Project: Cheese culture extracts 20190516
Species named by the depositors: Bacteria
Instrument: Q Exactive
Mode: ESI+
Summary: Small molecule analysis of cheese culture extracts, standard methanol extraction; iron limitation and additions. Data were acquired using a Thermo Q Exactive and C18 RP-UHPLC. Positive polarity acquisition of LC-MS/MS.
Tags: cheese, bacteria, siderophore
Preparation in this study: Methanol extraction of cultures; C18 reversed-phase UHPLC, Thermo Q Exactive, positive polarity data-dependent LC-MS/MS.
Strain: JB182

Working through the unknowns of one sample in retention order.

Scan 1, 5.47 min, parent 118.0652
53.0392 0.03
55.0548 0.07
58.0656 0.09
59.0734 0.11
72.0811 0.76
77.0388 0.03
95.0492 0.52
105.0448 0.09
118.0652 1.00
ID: Assigned ions: 77.0388 C6H5+, 53.0392 C4H5+. Composition C8H8N+; not identified further.

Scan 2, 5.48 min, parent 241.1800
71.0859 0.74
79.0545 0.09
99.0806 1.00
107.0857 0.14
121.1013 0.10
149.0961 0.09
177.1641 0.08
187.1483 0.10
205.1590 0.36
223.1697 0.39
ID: Fragments: 99.0806 C6H11O+, 71.0859 C5H11+. A weak lead: FA 14:2;O, C14H24O3, [M+H]+. Confidence 0.58.

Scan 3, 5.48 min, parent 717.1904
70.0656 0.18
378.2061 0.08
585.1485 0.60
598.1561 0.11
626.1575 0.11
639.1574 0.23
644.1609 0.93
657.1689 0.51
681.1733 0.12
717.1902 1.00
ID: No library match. Formula: undetermined. Mass differences fit C2H4O2 to 657.1689, C5H8O4 to 585.1485. By mass alone: 70.0656 C4H8N+.

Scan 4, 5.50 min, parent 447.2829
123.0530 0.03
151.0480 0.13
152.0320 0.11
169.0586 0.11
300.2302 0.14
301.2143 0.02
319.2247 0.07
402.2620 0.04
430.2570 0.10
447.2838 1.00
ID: Best ion formula, uncertain: C23H40N2NaO5+. Class: Carboxylic acids and derivatives. This scan alone may not settle the call. Confidence 0.83.

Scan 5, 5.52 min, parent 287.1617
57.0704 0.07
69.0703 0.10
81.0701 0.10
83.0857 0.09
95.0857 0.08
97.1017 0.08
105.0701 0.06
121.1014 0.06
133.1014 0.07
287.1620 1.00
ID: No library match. Formula: undetermined. By mass alone: 83.0857 C6H11+, 81.0701 C6H9+, 69.0703 C5H9+.

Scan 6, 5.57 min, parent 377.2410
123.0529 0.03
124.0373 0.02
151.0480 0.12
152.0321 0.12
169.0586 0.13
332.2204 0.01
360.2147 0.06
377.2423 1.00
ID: Assigned ions: 169.0586 C5H10N2NaO3+, 151.0480 C5H8N2NaO2+. A weak lead: FA 14:1 amide of glutamine, C19H34N2O4, [M+Na]+. Confidence 0.57.

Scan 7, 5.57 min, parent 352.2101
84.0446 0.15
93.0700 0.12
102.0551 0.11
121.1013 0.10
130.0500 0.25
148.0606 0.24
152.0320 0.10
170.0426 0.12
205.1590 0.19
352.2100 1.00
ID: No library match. Tentative formulas, best first: C17H31NNaO5+, score 0.19. By mass alone: 148.0606 C5H10NO4+, 130.0500 C5H8NO3+, 84.0446 C4H6NO+.

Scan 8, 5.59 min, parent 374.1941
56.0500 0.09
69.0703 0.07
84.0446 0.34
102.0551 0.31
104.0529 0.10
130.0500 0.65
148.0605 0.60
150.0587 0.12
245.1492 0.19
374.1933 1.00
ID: C19H29NNaO5+; most likely C19H29NO5 as [M+Na]+. No structure assigned. Class: Carboxylic acids and derivatives. This ion alone may not settle the call. Confidence 0.76.
